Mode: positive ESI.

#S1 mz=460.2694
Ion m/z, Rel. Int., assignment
69.0338, 3, 
107.0854, 4, 
119.0856, 100, C9H11+
120.0889, 11, 
135.0805, 23, C9H11O+
415.2107, 4, C24H31O6+
Tentative composition C26H38NO6+. A better scan would help confirm this. Elutes at 287 s.

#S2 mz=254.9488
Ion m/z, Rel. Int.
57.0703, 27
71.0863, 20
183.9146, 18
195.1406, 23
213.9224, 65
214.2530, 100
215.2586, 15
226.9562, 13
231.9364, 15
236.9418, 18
Reads as inorganic or metal-containing ion. A better scan would help confirm this. Elutes at 285 s.

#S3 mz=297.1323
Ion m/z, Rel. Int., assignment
69.0341, 4, 
84.9603, 5, 
133.0648, 100, C9H9O+
134.0681, 12, 
232.9277, 13, 
250.9383, 9, 
Tentative composition C15H21O6+. Elutes at 282 s.

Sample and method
Acquired on: Q Exactive
Run type: blank
Method: C18 RP-UHPLC, positive mode, Q Exactive
Title: ONR HumanStudy
Tags: Sleep
Accession: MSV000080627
